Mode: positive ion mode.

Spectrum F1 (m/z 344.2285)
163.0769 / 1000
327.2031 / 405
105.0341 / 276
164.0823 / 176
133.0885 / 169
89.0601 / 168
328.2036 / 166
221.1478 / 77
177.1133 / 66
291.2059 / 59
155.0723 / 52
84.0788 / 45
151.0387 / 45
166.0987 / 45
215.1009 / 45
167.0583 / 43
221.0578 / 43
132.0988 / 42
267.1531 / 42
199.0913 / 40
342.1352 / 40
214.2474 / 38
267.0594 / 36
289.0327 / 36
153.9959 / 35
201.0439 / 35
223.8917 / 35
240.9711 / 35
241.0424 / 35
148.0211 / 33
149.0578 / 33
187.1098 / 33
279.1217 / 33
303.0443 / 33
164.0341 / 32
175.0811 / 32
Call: Ion formula probably C14H34NO8+. This scan alone may not settle the call. Retention 2.1 min.

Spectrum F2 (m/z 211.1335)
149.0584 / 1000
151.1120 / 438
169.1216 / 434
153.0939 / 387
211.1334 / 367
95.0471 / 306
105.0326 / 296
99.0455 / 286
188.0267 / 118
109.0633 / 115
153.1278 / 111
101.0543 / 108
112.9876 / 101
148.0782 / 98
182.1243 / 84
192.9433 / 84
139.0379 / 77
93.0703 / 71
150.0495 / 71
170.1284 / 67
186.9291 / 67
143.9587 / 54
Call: The ion is C12H19O3+. This scan alone may not settle the call. Retention 2.1 min.

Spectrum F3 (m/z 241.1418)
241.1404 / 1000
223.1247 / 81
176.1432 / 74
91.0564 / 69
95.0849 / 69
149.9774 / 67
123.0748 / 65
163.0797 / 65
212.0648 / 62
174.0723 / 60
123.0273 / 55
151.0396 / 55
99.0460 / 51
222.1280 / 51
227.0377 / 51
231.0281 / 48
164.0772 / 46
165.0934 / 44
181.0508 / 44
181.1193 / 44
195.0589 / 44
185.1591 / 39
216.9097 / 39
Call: Ion formula probably C11H22NaO4+. This scan alone may not settle the call. Retention 2.1 min.

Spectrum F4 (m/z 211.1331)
149.0605 / 1000 C9H9O2+ (loss of C3H10O)
211.1316 / 716 C12H19O3+ (precursor)
99.0459 / 456
169.1211 / 447
153.0905 / 324 C9H13O2+ (loss of C3H6O)
151.1122 / 205 C10H15O+ (loss of C2H4O2)
105.0344 / 193 C7H5O+
150.0619 / 172
189.0843 / 140
135.0804 / 129 C9H11O+ (loss of C3H8O2)
119.0911 / 108
82.9887 / 96
95.0489 / 96 C6H7O+
138.0298 / 96
74.9747 / 94
100.0407 / 88
85.0271 / 79
171.9065 / 79
192.1437 / 79
97.0241 / 76
175.1151 / 76
159.0036 / 73
99.0089 / 70
179.0383 / 67
143.0348 / 64
157.0312 / 64
167.0121 / 64
193.0471 / 64
169.0849 / 61
192.1056 / 61
193.0964 / 61
175.0700 / 56
84.9554 / 53
170.1191 / 47
Call: Ion C12H19O3+, likely [M+H]+ of C12H18O3; structure open. This scan alone may not settle the call. Retention 2.2 min.

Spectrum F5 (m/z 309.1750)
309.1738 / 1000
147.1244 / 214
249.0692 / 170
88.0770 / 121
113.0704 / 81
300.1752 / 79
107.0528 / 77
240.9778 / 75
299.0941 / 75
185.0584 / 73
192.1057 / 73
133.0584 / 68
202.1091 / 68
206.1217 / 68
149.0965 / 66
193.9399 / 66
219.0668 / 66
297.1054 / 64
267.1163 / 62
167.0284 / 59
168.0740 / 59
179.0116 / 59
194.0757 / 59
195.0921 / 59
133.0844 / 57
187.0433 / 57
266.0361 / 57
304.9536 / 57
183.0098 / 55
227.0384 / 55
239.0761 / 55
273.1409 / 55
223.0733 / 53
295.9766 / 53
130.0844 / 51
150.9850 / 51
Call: Fragments with one fitting formula: 149.0965 C10H13O+, 147.1244 C5H15N4O+, 113.0704 C5H9N2O+. Retention 2.2 min.

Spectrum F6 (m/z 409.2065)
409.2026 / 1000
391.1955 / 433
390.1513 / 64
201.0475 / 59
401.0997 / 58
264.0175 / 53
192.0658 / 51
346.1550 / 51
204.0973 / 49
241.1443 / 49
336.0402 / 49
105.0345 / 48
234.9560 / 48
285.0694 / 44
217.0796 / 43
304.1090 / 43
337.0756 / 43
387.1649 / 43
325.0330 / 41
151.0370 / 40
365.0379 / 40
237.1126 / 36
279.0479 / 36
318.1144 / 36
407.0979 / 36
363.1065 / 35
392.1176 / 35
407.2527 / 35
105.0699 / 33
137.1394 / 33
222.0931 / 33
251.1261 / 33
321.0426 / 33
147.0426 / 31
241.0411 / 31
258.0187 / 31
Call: Losses from the precursor: H2O to 391.1955. Fragments with one fitting formula: 105.0699 C8H9+. Retention 2.2 min.

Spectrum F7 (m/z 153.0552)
153.0552 / 1000 C8H9O3+ (precursor)
125.0597 / 437 C7H9O2+ (loss of CO)
93.0330 / 238 C6H5O+ (loss of C2H4O2)
140.0429 / 133
93.0725 / 77
111.0426 / 68
125.0970 / 66
135.0447 / 46 C8H7O2+ (loss of H2O)
138.0441 / 46
139.0484 / 40
108.0882 / 37
150.0633 / 36
110.0347 / 34
123.0792 / 33
126.1026 / 33
111.0784 / 31
135.0764 / 30
126.0631 / 29
131.9569 / 27
Call: Ion C8H9O3+, likely [M+H]+ of C8H8O3; structure open. Retention 2.2 min.
Candidates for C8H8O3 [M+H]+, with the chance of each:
- Vanillin, COc1cc(C=O)ccc1O (7%)
- 5-methoxy-4-oxocyclohexa-1,5-diene-1-carbaldehyde, COC1=CC(C=O)=CCC1=O (4%)
- 2-methylidene-5,6-dihydro-4H-furo[2,3-b]pyran-3-one, C=C1OC2=C(CCCO2)C1=O (4%)
- none of these (85%)

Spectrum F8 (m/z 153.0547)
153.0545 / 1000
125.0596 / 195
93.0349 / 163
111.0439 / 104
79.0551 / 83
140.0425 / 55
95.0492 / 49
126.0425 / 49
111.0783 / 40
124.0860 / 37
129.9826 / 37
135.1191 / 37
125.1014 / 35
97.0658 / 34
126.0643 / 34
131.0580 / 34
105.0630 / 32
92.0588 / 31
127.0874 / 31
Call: Ion C8H9O3+, likely [M+H]+ of C8H8O3; structure open. Retention 2.2 min.

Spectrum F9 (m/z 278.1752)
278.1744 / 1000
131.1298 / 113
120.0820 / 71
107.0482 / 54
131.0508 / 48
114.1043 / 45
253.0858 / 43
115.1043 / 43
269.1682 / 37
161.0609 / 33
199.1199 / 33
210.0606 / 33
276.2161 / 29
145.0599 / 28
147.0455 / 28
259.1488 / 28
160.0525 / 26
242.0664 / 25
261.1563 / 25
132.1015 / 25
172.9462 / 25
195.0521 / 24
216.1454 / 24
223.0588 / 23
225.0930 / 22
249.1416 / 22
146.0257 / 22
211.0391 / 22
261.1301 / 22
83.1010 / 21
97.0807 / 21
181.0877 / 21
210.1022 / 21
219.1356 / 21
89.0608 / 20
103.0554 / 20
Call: Ion C16H24NO3+, likely [M+H]+ of C16H23NO3; structure open. Retention 2.3 min.

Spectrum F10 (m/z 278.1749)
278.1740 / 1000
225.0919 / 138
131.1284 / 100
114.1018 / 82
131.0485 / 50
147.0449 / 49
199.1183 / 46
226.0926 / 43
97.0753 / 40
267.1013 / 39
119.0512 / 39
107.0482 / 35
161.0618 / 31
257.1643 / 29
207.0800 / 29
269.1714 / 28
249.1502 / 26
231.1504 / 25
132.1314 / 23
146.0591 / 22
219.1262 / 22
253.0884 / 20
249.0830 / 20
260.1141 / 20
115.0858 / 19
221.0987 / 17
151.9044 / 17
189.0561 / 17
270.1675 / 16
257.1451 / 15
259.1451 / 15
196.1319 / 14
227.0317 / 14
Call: Ion formula probably C16H24NO3+. This scan alone may not settle the call. Retention 2.3 min.

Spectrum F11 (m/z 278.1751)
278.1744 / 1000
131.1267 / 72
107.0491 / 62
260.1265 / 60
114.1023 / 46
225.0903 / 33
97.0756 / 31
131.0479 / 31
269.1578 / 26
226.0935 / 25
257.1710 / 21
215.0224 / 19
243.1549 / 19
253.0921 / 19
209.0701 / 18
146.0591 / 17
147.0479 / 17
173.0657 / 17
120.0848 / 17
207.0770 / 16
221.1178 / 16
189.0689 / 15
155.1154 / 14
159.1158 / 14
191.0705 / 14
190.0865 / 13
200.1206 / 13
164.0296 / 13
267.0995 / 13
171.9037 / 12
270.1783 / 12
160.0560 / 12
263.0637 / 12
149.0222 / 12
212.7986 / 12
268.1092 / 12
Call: Ion formula probably C16H24NO3+. This scan alone may not settle the call. Retention 2.3 min.

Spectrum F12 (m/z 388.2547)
371.2277 / 1000 C16H35O9+ (loss of NH3)
133.0861 / 301 C6H13O3+
89.0615 / 246
372.2344 / 236
388.2577 / 94 C16H38NO9+ (precursor)
269.1004 / 87
290.0585 / 83
167.0750 / 71
263.0806 / 66
347.0913 / 61
375.3939 / 58
340.0643 / 57
373.1497 / 57
90.0625 / 55
181.0489 / 53 C9H9O4+
147.1239 / 52
304.1236 / 50
386.2136 / 50
160.0789 / 49
187.0521 / 49
212.1308 / 49
283.1792 / 49
285.0960 / 47
327.0883 / 47
109.0621 / 45
245.0582 / 45
134.0877 / 44
159.0860 / 44
177.1159 / 44
255.0607 / 44
367.1131 / 44
117.0930 / 42
310.1880 / 42 C13H28NO7+ (loss of C3H10O2)
262.1401 / 40
343.0247 / 40
379.1493 / 40
Call: Likely Octaethylene glycol, OCCOCCOCCOCCOCCOCCOCCOCCO (C16H34O9, [M+NH4]+). This scan alone may not settle the call. Retention 2.3 min.
Candidates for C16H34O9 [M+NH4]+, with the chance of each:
- Octaethylene glycol, OCCOCCOCCOCCOCCOCCOCCOCCO (78%)
- none of these (22%)

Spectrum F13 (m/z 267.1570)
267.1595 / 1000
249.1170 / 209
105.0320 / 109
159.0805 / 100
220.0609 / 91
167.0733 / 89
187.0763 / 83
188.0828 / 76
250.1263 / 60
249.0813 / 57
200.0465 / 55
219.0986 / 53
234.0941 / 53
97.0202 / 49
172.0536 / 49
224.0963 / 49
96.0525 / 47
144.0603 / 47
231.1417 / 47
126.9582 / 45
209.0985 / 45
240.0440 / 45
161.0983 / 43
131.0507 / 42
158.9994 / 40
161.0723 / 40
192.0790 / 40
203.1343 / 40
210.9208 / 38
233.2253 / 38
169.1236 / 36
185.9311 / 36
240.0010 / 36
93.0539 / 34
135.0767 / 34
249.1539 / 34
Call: Fragments with one fitting formula: 93.0539 C3H9O3+. Retention 2.3 min.

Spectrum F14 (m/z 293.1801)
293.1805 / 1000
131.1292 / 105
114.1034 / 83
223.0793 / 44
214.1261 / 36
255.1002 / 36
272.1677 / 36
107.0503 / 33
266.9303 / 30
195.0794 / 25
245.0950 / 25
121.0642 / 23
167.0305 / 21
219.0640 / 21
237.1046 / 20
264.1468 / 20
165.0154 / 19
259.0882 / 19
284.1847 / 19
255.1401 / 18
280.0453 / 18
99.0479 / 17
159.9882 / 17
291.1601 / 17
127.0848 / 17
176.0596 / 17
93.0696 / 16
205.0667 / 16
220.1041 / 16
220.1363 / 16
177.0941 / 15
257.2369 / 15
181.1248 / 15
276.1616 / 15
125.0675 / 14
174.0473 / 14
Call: Fragments with one fitting formula: 131.1292 C5H15N4+, 93.0696 C7H9+. Retention 2.3 min.

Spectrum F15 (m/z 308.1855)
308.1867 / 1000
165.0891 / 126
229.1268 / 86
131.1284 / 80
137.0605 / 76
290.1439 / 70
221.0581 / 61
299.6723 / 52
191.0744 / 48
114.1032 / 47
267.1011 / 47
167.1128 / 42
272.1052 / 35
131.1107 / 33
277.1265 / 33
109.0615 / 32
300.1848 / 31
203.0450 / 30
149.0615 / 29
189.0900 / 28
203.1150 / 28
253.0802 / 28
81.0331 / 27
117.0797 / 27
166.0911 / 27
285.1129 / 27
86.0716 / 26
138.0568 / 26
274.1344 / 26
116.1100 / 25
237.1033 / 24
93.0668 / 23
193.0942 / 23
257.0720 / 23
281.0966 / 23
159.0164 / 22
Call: Ion formula probably C17H26NO4+. Retention 2.4 min.

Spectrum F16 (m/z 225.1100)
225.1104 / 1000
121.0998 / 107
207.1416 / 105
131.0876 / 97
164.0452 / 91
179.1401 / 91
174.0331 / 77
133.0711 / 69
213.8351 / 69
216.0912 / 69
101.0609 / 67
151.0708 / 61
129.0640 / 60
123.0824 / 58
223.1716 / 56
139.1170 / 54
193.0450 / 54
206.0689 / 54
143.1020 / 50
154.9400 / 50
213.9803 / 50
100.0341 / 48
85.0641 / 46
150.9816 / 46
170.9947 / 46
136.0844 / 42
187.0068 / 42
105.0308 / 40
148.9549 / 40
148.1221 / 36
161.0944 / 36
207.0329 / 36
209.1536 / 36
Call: Ion formula probably C10H18NaO4+. This scan alone may not settle the call. Retention 2.4 min.

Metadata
Species: Homo sapiens
MS platform: maXis
Study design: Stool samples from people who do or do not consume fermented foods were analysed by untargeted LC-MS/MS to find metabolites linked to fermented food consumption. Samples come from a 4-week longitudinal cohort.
Sample metadata: material: feces
Data set: Danone fermentation study
Accession: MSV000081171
